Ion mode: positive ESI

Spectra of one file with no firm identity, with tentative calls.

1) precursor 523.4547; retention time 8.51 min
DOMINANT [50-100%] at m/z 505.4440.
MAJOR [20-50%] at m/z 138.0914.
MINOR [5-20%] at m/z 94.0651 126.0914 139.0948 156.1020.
Tentative composition C32H60NO4+. The selected precursor is its M+1 isotope peak.

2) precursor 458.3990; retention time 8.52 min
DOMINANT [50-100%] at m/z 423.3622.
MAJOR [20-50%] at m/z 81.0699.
Composition C30H52NO2+; not identified further. Another ion of the same compound would help confirm this. Estimated probability 0.92.
Assigned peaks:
423.3622 = C30H47O+ (loss of H2O + NH3)
81.0699 = C6H9+

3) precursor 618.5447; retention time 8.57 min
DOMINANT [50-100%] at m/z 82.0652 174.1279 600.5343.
Ion C39H72NO4+, likely [M+H]+ of C39H71NO4; structure open. A better scan would help confirm this. Estimated probability 0.82.
Assigned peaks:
600.5343 = C39H70NO3+ (loss of H2O)
174.1279 = C12H16N+
82.0652 = C5H8N+

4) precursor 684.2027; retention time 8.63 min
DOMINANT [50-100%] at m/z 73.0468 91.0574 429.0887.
Reads as siloxane background ion. A better scan would help confirm this. Estimated probability 0.93.

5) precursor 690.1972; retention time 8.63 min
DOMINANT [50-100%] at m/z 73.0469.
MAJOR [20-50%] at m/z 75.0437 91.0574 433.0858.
Reads as siloxane background ion. Estimated probability 0.95.

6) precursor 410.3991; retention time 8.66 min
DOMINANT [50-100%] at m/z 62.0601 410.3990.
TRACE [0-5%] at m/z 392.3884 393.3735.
Ion C26H52NO2+, likely [M+H]+ of C26H51NO2; structure open. Likely class: Organonitrogen compounds. Estimated probability 0.79.
Assigned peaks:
410.3990 = precursor
393.3735 = C26H49O2+ (loss of NH3)
392.3884 = C26H50NO+ (loss of H2O)
62.0601 = C2H8NO+

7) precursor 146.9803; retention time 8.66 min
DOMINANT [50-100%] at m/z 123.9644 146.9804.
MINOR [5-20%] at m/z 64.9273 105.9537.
Likely magnesium adduct ion: MgC2H4N2O2Cl+. Estimated probability 0.69.

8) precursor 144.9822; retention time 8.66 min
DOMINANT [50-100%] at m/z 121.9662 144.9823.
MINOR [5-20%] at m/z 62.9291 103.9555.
Reads as inorganic or metal-containing ion. Estimated probability 0.80.

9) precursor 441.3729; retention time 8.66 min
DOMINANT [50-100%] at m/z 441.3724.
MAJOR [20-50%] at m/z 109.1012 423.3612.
Ion C30H49O2+, likely [M+H]+ of C30H48O2; structure open. Estimated probability 0.73.
Assigned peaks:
441.3724 = precursor
423.3612 = C30H47O+ (loss of H2O)
109.1012 = C8H13+

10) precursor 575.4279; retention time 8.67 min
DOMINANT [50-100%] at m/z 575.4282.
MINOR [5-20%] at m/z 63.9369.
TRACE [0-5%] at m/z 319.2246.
Composition C33H60NaO6+; not identified further. Another ion of the same compound would help confirm this.

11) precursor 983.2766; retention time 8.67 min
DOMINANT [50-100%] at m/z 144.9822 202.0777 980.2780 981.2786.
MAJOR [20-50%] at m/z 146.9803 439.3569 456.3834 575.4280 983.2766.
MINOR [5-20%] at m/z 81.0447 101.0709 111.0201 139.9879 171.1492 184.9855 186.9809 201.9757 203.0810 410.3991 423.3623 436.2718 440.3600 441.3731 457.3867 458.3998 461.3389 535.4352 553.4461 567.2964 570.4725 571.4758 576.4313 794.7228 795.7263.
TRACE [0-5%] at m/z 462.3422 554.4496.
Fragments with one fitting formula: 171.1492 C9H19N2O+, 101.0709 C4H9N2O+, 81.0447 C4H5N2+. No formula scored well. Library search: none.

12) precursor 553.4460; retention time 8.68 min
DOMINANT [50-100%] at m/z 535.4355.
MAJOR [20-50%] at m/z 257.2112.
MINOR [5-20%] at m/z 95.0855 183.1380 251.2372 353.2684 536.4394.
Tentative composition C33H61O6+.
Assigned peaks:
535.4355 = C33H59O5+ (loss of H2O)
353.2684 = C21H37O4+
257.2112 = C15H29O3+
251.2372 = C17H31O+
183.1380 = C11H19O2+
95.0855 = C7H11+

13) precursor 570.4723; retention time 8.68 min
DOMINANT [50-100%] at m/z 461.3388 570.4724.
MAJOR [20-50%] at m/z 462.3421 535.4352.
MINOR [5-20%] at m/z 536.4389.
Composition C33H64NO6+; not identified further. Another ion of the same compound would help confirm this. Much of the strong signal is not assigned to this ion.

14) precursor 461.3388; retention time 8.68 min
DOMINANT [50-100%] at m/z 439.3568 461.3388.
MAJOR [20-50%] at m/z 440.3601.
Composition C30H46NaO2+; not identified further. Another ion of the same compound would help confirm this. Much of the strong signal is not assigned to this ion.

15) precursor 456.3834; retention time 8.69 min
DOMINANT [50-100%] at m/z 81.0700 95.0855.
Tentative composition C30H50NO2+. A better scan would help confirm this. Estimated probability 0.69.
Assigned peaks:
95.0855 = C7H11+
81.0700 = C6H9+

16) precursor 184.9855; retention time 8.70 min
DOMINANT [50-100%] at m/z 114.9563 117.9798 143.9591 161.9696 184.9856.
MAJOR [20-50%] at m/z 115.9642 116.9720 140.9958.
Reads as inorganic or metal-containing ion. Estimated probability 0.80.
